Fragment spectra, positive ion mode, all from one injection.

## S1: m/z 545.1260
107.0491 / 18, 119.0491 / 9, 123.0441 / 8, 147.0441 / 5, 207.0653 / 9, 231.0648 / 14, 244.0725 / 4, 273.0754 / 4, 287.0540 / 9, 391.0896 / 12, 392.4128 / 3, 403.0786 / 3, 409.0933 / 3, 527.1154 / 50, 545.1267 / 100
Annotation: Mass differences fit H2O to 527.1154. Formula candidates: C21H25N2O15+ 0.51. Assuming C21H25N2O15+: main product ions: 527.1154 C21H23N2O14+, 403.0786 C18H15N2O9+, 287.0540 C15H11O6+, 273.0754 C15H13O5+, 231.0648 C13H11O4+, 207.0653 C11H11O4+, 147.0441 C9H7O2+, 123.0441 C7H7O2+, 119.0491 C8H7O+, 107.0491 C7H7O+. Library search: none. RT 307 s.

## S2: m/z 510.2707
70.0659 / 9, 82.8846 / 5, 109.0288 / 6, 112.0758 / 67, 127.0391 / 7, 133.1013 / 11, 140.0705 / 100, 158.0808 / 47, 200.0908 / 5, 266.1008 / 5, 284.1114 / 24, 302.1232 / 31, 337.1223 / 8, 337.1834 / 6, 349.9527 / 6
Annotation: The ion is C26H40NO9+. A better scan would help confirm this. RT 316 s.
Annotated peaks: 109.0288 C6H5O2+; 127.0391 C6H7O3+; 133.1013 C10H13+; 158.0808 C7H12NO3+; 302.1232 C13H20NO7+

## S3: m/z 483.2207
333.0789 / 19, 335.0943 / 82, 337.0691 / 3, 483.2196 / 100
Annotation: Formula candidates: C22H36NaO10+ 0.40. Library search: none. RT 321 s.

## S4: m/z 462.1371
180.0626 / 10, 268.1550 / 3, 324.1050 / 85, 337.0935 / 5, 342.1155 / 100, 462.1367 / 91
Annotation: Ion C20H25NNaO10+, likely [M+Na]+ of C20H25NO10; structure open. RT 276 s.
Annotated peaks: 180.0626 C7H11NNaO3+; 324.1050 C13H19NNaO7+; 337.0935 C16H17O8+; 342.1155 C13H21NNaO8+; 462.1367 C20H25NNaO10+ precursor

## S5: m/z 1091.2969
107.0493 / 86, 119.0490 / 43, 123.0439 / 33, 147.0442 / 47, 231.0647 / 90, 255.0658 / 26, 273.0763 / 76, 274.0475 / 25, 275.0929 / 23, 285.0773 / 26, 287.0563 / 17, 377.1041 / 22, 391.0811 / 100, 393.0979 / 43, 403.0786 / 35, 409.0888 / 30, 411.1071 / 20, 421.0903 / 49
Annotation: Low-mass fragments fit 107.0493 C7H7O+. Formula: undetermined. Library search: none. RT 270 s.

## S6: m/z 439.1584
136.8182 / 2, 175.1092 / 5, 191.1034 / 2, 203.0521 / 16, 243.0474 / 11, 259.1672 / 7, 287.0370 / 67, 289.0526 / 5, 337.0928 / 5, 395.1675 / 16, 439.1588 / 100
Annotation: Ion C19H28NaO10+, likely [M+Na]+ of C19H28O10; structure open. A better scan would help confirm this. RT 299 s.
Annotated peaks: 175.1092 C10H16NaO+; 203.0521 C6H12NaO6+; 243.0474 C8H12NaO7+; 259.1672 C15H24NaO2+; 287.0370 C9H12NaO9+; 289.0526 C9H14NaO9+; 337.0928 C16H17O8+; 395.1675 C18H28NaO8+ (CO2 lost); 439.1588 C19H28NaO10+ precursor

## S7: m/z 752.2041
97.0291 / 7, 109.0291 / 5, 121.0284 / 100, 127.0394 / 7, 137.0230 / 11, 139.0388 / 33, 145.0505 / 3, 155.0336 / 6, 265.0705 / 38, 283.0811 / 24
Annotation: Formula candidates: C33H38NO19+ 0.63. Assuming C33H38NO19+: assigned ions: 283.0811 C13H15O7+, 265.0705 C13H13O6+, 155.0336 C7H7O4+, 139.0388 C7H7O3+, 137.0230 C7H5O3+, 127.0394 C6H7O3+, 121.0284 C7H5O2+, 109.0291 C6H5O2+, 97.0291 C5H5O2+. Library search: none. RT 298 s.

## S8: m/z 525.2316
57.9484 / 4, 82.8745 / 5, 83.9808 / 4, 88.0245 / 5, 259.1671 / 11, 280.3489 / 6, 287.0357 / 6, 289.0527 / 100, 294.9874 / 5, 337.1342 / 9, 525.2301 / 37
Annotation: Tentative composition C24H38NaO11+. A better scan would help confirm this. RT 316 s.
Annotated peaks: 259.1671 C15H24NaO2+; 289.0527 C9H14NaO9+; 525.2301 C24H38NaO11+ precursor

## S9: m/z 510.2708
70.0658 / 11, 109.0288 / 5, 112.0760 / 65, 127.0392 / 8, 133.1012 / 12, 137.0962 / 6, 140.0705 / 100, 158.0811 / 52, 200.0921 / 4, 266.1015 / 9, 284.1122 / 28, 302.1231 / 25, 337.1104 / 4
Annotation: The ion is C26H40NO9+. A better scan would help confirm this. RT 317 s.
Annotated peaks: 109.0288 C6H5O2+; 127.0392 C6H7O3+; 133.1012 C10H13+; 137.0962 C9H13O+; 158.0811 C7H12NO3+; 200.0921 C9H14NO4+; 266.1015 C13H16NO5+; 284.1122 C13H18NO6+; 302.1231 C13H20NO7+

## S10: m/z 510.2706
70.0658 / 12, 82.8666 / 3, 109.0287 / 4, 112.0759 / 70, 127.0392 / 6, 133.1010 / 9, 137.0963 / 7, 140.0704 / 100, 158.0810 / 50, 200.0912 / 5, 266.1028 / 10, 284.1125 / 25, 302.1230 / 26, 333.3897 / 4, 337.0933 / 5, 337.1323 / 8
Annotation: The ion is C26H40NO9+. A better scan would help confirm this. RT 316 s.
Annotated peaks: 127.0392 C6H7O3+; 133.1010 C10H13+; 137.0963 C9H13O+; 158.0810 C7H12NO3+; 200.0912 C9H14NO4+; 266.1028 C13H16NO5+; 284.1125 C13H18NO6+; 302.1230 C13H20NO7+; 337.0933 C16H17O8+

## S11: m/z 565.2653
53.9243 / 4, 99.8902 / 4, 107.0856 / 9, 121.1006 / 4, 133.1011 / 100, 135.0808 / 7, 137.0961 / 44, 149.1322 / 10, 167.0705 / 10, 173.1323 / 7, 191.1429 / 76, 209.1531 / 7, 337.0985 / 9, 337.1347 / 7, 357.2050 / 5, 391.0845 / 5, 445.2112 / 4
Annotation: Low-mass fragments fit 173.1323 C13H17+, 149.1322 C11H17+, 135.0808 C9H11O+, 133.1011 C10H13+, 107.0856 C8H11+. Formula: undetermined. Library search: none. RT 325 s.

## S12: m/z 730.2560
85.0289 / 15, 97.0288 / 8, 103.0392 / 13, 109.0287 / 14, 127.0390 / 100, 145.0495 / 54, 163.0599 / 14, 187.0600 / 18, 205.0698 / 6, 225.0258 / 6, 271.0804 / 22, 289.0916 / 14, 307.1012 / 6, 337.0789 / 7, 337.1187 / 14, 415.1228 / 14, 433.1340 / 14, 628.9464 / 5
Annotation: Ion C32H44NO18+, likely [M+NH4]+ of C32H40O18; structure open. RT 296 s.
Annotated peaks: 85.0289 C4H5O2+; 97.0288 C5H5O2+; 103.0392 C4H7O3+; 109.0287 C6H5O2+; 127.0390 C6H7O3+; 145.0495 C6H9O4+; 163.0599 C6H11O5+; 187.0600 C8H11O5+; 205.0698 C8H13O6+; 271.0804 C12H15O7+; 289.0916 C12H17O8+; 307.1012 C12H19O9+; 415.1228 C18H23O11+; 433.1340 C18H25O12+

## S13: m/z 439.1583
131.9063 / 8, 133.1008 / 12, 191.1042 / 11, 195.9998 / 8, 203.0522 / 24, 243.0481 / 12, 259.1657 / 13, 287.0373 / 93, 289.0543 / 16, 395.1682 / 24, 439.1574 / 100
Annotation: Ion C19H28NaO10+, likely [M+Na]+ of C19H28O10; structure open. A better scan would help confirm this. RT 300 s.
Annotated peaks: 133.1008 C10H13+; 191.1042 C10H16NaO2+; 203.0522 C6H12NaO6+; 243.0481 C8H12NaO7+; 287.0373 C9H12NaO9+; 395.1682 C18H28NaO8+ (CO2 lost); 439.1574 C19H28NaO10+ precursor

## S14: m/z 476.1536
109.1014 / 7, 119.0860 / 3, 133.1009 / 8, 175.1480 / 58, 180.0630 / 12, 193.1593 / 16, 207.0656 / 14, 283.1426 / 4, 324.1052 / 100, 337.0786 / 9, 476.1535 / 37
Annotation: Low-mass fragments fit 133.1009 C10H13+, 109.1014 C8H13+. Formula candidates: C21H27NNaO10+ 0.32. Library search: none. RT 290 s.

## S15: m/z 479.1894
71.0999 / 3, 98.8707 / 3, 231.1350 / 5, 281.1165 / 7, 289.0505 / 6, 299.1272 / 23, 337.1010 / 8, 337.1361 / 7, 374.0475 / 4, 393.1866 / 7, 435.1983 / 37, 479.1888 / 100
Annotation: Tentative composition C22H32NaO10+. RT 311 s.
Annotated peaks: 231.1350 C13H20NaO2+; 281.1165 C16H18NaO3+; 299.1272 C16H20NaO4+; 435.1983 C21H32NaO8+ (CO2 lost); 479.1888 C22H32NaO10+ precursor

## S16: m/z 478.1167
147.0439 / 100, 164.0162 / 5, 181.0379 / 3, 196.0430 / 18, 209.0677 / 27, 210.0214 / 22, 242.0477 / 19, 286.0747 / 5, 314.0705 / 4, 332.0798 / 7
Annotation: Formula candidates: C22H24NO9S+ 0.76. Assuming C22H24NO9S+: fragments: 332.0798 C13H18NO7S+, 314.0705 C13H16NO6S+, 286.0747 C12H16NO5S+, 242.0477 C10H12NO4S+, 210.0214 C9H8NO3S+, 196.0430 C9H10NO2S+, 164.0162 C8H6NOS+, 147.0439 C9H7O2+. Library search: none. RT 279 s.

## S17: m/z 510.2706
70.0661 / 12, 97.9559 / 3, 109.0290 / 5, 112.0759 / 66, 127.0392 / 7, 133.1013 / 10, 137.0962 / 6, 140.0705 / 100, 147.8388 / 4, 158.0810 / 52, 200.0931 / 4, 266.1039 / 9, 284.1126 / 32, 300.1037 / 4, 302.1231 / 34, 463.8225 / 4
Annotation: Tentative composition C26H40NO9+. A better scan would help confirm this. RT 320 s.
Annotated peaks: 109.0290 C6H5O2+; 127.0392 C6H7O3+; 133.1013 C10H13+; 137.0962 C9H13O+; 158.0810 C7H12NO3+; 266.1039 C13H16NO5+; 284.1126 C13H18NO6+; 302.1231 C13H20NO7+

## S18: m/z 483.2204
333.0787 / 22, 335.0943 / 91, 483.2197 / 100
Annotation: Formula candidates: C22H36NaO10+ 0.55. Top candidate: [M+Na]+ of C22H36O10. Assuming C22H36NaO10+: assigned ions: 335.0943 C11H20NaO10+, 333.0787 C11H18NaO10+. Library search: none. RT 322 s.

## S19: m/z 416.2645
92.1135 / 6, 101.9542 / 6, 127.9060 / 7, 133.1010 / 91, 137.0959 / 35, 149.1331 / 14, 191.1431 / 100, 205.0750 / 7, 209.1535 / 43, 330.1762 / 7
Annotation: Ion C21H38NO7+, likely [M+NH4]+ of C21H34O7; structure open. RT 282 s.
Annotated peaks: 133.1010 C10H13+; 137.0959 C9H13O+; 149.1331 C11H17+; 191.1431 C13H19O+; 209.1535 C13H21O2+

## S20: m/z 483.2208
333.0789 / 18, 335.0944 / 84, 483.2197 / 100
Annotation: Formula candidates: C22H36NaO10+ 0.32. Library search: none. RT 324 s.

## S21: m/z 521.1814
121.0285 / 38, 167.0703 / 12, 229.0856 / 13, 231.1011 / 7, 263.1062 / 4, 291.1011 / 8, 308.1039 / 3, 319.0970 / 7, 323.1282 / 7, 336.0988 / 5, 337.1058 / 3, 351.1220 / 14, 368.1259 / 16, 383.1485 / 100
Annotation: Ion C29H29O9+, likely [M+H]+ of C29H28O9; structure open. RT 328 s.
Annotated peaks: 121.0285 C7H5O2+; 167.0703 C9H11O3+; 229.0856 C14H13O3+; 231.1011 C14H15O3+; 263.1062 C18H15O2+; 291.1011 C19H15O3+; 319.0970 C20H15O4+; 323.1282 C20H19O4+; 351.1220 C21H19O5+; 368.1259 C21H20O6+•; 383.1485 C22H23O6+

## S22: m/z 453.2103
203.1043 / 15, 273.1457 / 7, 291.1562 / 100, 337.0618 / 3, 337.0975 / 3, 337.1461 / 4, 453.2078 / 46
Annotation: Tentative composition C21H34NaO9+. RT 309 s.
Annotated peaks: 203.1043 C11H16NaO2+; 273.1457 C15H22NaO3+; 291.1562 C15H24NaO4+; 453.2078 C21H34NaO9+ precursor

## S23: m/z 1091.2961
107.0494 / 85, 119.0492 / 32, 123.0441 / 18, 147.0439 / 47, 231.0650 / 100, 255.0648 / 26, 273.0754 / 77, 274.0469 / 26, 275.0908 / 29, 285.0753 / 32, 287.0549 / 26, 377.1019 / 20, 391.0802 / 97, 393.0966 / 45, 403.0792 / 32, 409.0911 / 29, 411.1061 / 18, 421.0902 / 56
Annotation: Low-mass fragments fit 107.0494 C7H7O+. Formula: undetermined. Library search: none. RT 268 s.

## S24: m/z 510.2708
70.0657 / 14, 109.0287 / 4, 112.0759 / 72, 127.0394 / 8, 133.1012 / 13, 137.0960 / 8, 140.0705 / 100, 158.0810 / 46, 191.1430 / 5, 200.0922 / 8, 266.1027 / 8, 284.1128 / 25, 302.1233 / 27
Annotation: The ion is C26H40NO9+. A better scan would help confirm this. RT 318 s.
Annotated peaks: 127.0394 C6H7O3+; 133.1012 C10H13+; 137.0960 C9H13O+; 158.0810 C7H12NO3+; 191.1430 C13H19O+; 200.0922 C9H14NO4+; 266.1027 C13H16NO5+; 284.1128 C13H18NO6+; 302.1233 C13H20NO7+

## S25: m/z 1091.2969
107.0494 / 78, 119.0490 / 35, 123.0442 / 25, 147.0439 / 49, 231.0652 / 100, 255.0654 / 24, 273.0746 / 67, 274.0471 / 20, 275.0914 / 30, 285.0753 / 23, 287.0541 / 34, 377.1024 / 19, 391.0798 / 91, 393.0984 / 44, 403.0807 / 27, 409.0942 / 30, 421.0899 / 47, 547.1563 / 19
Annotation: Low-mass fragments fit 123.0442 C7H7O2+, 107.0494 C7H7O+. Formula: undetermined. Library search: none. RT 273 s.

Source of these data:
Organism or sample type: Goeppertia zebrina
MS platform: Orbitrap Fusion
Study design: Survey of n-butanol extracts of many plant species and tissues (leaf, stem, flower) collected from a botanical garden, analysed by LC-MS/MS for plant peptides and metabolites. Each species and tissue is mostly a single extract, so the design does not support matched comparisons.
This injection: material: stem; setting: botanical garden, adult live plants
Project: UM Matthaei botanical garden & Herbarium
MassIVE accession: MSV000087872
